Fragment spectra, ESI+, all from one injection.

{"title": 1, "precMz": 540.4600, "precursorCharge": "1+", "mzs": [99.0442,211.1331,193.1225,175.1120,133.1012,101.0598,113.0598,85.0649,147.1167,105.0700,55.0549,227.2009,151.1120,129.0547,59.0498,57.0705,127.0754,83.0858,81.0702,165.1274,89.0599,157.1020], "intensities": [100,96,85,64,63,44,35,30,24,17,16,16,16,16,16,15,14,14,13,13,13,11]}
Best ion formula, uncertain: C32H62NO5+. Eluted at 6.2 min.
Peak formulas, by exact mass: m/z 227.2009 C14H27O2+ | m/z 211.1331 C12H19O3+ | m/z 193.1225 C12H17O2+ | m/z 175.1120 C12H15O+ | m/z 165.1274 C11H17O+ | m/z 157.1020 C12H13+ | m/z 151.1120 C10H15O+ | m/z 147.1167 C11H15+ | m/z 133.1012 C10H13+ | m/z 129.0547 C6H9O3+ | m/z 127.0754 C7H11O2+ | m/z 113.0598 C6H9O2+ | m/z 105.0700 C8H9+ | m/z 101.0598 C5H9O2+ | m/z 99.0442 C5H7O2+ | m/z 85.0649 C5H9O+ | m/z 83.0858 C6H11+ | m/z 81.0702 C6H9+ | m/z 59.0498 C3H7O+ | m/z 57.0705 C4H9+ | m/z 55.0549 C4H7+

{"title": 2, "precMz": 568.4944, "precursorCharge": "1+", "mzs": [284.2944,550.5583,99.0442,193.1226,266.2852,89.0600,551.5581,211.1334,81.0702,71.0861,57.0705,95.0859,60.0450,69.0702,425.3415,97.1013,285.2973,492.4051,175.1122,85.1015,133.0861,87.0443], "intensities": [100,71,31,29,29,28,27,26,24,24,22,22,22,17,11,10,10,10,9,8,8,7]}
Best ion formula, uncertain: C34H66NO5+. The call may need more than this one scan. Eluted at 6.2 min.
Peak formulas, by exact mass: m/z 284.2944 C18H38NO+ | m/z 266.2852 C18H36N+ | m/z 211.1334 C12H19O3+ | m/z 193.1226 C12H17O2+ | m/z 175.1122 C12H15O+ | m/z 99.0442 C5H7O2+ | m/z 97.1013 C7H13+ | m/z 95.0859 C7H11+ | m/z 87.0443 C4H7O2+ | m/z 85.1015 C6H13+ | m/z 81.0702 C6H9+ | m/z 71.0861 C5H11+ | m/z 69.0702 C5H9+ | m/z 60.0450 C2H6NO+ | m/z 57.0705 C4H9+
Chance of each structure for C34H65NO5 [M+H]+: CC(C)CCCCCCCCCCCC(=O)OC(CCCCCCCCCCCC(C)C)CC(=O)NCC(=O)O: 21% | other: 79%

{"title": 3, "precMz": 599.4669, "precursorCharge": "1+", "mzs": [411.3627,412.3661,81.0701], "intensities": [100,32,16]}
C38H63O5+; most likely C38H62O5 as [M+H]+. No structure assigned. Likely class: Steroids and steroid derivatives. Eluted at 6.2 min.
Peak formulas, by exact mass: m/z 411.3627 C29H47O+ (loss of C9H16O4) | m/z 81.0701 C6H9+
Chance of each structure for C38H62O5 [M+H]+: CCC(CCC(C)C1CCC2C3C(=O)C=C4CC(OC(=O)CCCCCCCC(=O)O)CCC4(C)C3CCC12C)C(C)C (in silico): 13% | CCCCCCCCCCCCC=CC12C(=O)OC3(C)OC4(C)OC(=O)C(=CC1CCCCCCCCCCCC)C4C32: 6% | other: 81%

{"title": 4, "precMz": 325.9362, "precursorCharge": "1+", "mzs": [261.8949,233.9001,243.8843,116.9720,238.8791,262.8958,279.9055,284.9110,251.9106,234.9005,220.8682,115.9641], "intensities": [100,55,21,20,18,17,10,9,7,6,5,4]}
Likely inorganic or metal-containing ion. Eluted at 6.2 min.

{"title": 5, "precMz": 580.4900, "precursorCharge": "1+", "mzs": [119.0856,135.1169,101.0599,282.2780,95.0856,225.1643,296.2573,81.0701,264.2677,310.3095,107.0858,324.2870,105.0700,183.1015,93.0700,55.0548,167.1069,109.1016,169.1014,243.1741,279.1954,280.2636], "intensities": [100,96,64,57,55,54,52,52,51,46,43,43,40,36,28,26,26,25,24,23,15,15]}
Ranked ion formulas (unconfirmed): C35H66NO5+ (95% of fragment height). By mass alone: 169.1014 C13H13+, 135.1169 C10H15+, 119.0856 C9H11+, 109.1016 C8H13+, 107.0858 C8H11+, 105.0700 C8H9+, 95.0856 C7H11+, 93.0700 C7H9+, 81.0701 C6H9+, 55.0548 C4H7+. Eluted at 6.3 min.

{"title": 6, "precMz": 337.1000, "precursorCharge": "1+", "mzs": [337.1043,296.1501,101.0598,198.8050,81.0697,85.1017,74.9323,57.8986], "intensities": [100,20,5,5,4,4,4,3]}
By mass alone: 85.1017 C6H13+, 81.0697 C6H9+. Eluted at 6.3 min.

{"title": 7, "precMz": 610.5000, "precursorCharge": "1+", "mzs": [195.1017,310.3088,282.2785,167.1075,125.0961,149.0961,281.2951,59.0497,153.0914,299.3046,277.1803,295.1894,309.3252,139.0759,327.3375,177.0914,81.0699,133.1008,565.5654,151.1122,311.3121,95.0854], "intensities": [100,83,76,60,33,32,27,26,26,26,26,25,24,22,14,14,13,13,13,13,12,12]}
By mass alone: 151.1122 C10H15O+, 133.1008 C10H13+, 95.0854 C7H11+, 81.0699 C6H9+, 59.0497 C3H7O+. Eluted at 6.3 min.

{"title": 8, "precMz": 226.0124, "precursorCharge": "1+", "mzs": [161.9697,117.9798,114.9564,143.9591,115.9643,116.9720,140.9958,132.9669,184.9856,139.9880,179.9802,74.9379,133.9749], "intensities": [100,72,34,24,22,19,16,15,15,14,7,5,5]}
Likely inorganic or metal-containing ion. Eluted at 6.3 min.

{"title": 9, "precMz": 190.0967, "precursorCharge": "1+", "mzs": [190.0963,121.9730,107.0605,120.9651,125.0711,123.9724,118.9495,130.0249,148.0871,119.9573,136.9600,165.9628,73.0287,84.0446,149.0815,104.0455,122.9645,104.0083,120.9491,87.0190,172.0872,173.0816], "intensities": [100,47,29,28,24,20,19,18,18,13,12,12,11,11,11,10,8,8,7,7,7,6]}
C10H12N3O+; most likely C10H11N3O as [M+H]+. No structure assigned. Eluted at 6.3 min.

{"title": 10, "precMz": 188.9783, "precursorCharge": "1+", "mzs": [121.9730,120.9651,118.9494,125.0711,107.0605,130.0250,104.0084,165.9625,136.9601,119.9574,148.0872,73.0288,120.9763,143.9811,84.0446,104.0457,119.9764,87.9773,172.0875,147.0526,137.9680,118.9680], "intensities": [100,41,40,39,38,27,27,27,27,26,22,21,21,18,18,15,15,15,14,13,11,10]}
Likely inorganic or metal-containing ion. This scan alone may not settle the call. Eluted at 6.3 min.

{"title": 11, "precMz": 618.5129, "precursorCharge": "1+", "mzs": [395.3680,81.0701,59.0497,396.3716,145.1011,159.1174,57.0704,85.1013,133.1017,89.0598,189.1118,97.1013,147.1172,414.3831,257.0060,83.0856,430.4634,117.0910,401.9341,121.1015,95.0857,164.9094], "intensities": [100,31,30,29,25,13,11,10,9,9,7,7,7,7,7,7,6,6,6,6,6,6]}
Best ion formula, uncertain: C38H68NO5+. This scan alone may not settle the call. Eluted at 6.4 min.
Peak formulas, by exact mass: m/z 395.3680 C29H47+ | m/z 189.1118 C9H17O4+ | m/z 159.1174 C12H15+ | m/z 147.1172 C11H15+ | m/z 145.1011 C11H13+ | m/z 133.1017 C10H13+ | m/z 117.0910 C6H13O2+ | m/z 97.1013 C7H13+ | m/z 95.0857 C7H11+ | m/z 85.1013 C6H13+ | m/z 83.0856 C6H11+ | m/z 81.0701 C6H9+ | m/z 59.0497 C3H7O+ | m/z 57.0704 C4H9+

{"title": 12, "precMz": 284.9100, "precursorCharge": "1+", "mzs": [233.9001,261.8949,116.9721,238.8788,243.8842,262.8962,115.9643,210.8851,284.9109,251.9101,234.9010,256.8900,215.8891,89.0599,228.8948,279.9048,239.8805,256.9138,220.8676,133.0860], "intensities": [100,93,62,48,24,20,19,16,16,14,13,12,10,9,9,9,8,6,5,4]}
Likely inorganic or metal-containing ion. Eluted at 6.4 min.

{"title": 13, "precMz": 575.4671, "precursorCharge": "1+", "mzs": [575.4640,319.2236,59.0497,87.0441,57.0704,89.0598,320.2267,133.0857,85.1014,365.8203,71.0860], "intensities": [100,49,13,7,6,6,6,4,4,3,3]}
By mass alone: 89.0598 C4H9O2+, 87.0441 C4H7O2+, 85.1014 C6H13+, 71.0860 C5H11+, 59.0497 C3H7O+, 57.0704 C4H9+. Eluted at 6.4 min.

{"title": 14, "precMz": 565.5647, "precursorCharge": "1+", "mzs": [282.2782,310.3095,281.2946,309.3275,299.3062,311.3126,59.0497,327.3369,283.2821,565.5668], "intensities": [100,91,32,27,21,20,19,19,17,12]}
[M+H]+ of C36H72N2O2; probably N-[2-(hexadecanoylamino)ethyl]octadecanamide, CCCCCCCCCCCCCCCCCC(=O)NCCNC(=O)CCCCCCCCCCCCCCC or a near isomer. Likely class: Fatty Acyls. Eluted at 6.4 min.
Peak formulas, by exact mass: m/z 565.5668 C36H73N2O2+ precursor | m/z 327.3369 C20H43N2O+ | m/z 310.3095 C20H40NO+ | m/z 309.3275 C20H41N2+ | m/z 299.3062 C18H39N2O+ | m/z 282.2782 C18H36NO+ | m/z 281.2946 C18H37N2+ | m/z 59.0497 C3H7O+
Chance of each structure for C36H72N2O2 [M+H]+: N-[2-(hexadecanoylamino)ethyl]octadecanamide, CCCCCCCCCCCCCCCCCC(=O)NCCNC(=O)CCCCCCCCCCCCCCC: 73% | other: 27%

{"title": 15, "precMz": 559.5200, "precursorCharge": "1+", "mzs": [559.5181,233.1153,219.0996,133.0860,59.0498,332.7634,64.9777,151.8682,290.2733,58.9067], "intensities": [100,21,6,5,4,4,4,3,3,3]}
Best ion formula, uncertain: C36H67N2O2+. This scan alone may not settle the call. Eluted at 6.4 min.

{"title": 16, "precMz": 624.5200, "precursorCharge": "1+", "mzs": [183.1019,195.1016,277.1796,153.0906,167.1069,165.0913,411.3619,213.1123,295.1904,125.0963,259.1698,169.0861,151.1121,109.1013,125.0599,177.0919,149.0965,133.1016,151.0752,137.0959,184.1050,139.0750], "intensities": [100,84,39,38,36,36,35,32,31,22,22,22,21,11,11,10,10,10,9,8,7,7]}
Best ion formula, uncertain: C37H70NO6+. Eluted at 6.5 min.
Peak formulas, by exact mass: m/z 295.1904 C17H27O4+ | m/z 277.1796 C17H25O3+ | m/z 259.1698 C17H23O2+ | m/z 213.1123 C11H17O4+ | m/z 195.1016 C11H15O3+ | m/z 183.1019 C10H15O3+ | m/z 177.0919 C11H13O2+ | m/z 169.0861 C9H13O3+ | m/z 167.1069 C10H15O2+ | m/z 165.0913 C10H13O2+ | m/z 153.0906 C9H13O2+ | m/z 151.1121 C10H15O+ | m/z 151.0752 C9H11O2+ | m/z 149.0965 C10H13O+ | m/z 139.0750 C8H11O2+ | m/z 137.0959 C9H13O+ | m/z 133.1016 C10H13+ | m/z 125.0963 C8H13O+ | m/z 125.0599 C7H9O2+ | m/z 109.1013 C8H13+

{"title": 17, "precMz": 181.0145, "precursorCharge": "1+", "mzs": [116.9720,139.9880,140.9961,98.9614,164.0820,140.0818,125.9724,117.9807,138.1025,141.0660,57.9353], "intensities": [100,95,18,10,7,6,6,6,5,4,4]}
Likely nickel adduct ion: NiC6H9N3+. Eluted at 6.5 min.

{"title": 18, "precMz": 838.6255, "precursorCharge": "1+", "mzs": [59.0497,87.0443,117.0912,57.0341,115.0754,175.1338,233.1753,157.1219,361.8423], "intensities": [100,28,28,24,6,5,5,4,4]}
By mass alone: 87.0443 C4H7O2+, 59.0497 C3H7O+, 57.0341 C3H5O+. Eluted at 6.5 min.

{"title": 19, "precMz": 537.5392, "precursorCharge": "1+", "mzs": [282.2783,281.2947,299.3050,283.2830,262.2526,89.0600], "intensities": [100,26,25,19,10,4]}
[M+H]+ of C34H68N2O2; probably N-[2-(hexadecanoylamino)ethyl]hexadecanamide, CCCCCCCCCCCCCCCC(=O)NCCNC(=O)CCCCCCCCCCCCCCC or a near isomer. Likely class: Fatty Acyls. Eluted at 6.5 min.
Peak formulas, by exact mass: m/z 299.3050 C18H39N2O+ | m/z 282.2783 C18H36NO+ | m/z 281.2947 C18H37N2+ | m/z 262.2526 C18H32N+
Chance of each structure for C34H68N2O2 [M+H]+: N-[2-(hexadecanoylamino)ethyl]hexadecanamide, CCCCCCCCCCCCCCCC(=O)NCCNC(=O)CCCCCCCCCCCCCCC: 71% | other: 29%

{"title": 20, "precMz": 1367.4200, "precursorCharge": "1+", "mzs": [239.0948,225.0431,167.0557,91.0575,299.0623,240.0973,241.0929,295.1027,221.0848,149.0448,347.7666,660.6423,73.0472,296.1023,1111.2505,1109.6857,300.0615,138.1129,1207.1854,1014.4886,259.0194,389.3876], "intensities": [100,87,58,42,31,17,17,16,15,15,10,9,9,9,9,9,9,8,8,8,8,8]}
Likely siloxane background ion. Eluted at 6.5 min.

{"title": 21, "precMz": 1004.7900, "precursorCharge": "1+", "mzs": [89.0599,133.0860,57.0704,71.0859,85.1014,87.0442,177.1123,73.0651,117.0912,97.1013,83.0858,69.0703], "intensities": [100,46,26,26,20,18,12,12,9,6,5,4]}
By mass alone: 97.1013 C7H13+, 89.0599 C4H9O2+, 87.0442 C4H7O2+, 85.1014 C6H13+, 83.0858 C6H11+, 73.0651 C4H9O+, 71.0859 C5H11+, 57.0704 C4H9+. Commonly read as 89.0599 (polyethylene glycol unit), though other structures fit. Eluted at 6.5 min.

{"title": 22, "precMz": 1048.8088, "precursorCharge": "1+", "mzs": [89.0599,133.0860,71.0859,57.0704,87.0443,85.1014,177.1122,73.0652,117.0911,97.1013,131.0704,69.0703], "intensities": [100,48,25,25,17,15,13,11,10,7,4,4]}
By mass alone: 97.1013 C7H13+, 89.0599 C4H9O2+, 87.0443 C4H7O2+, 85.1014 C6H13+, 73.0652 C4H9O+, 71.0859 C5H11+, 57.0704 C4H9+. Commonly read as 89.0599 (polyethylene glycol unit), though other structures fit. Eluted at 6.5 min.

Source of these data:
Source: Homo sapiens
Acquired on: Q Exactive
Study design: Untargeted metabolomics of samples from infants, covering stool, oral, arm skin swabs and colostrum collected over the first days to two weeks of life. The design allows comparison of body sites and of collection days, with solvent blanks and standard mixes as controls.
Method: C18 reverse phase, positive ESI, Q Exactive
Material: oral cavity swab
Time: day 7
Extract: ethanol-water (9:1)
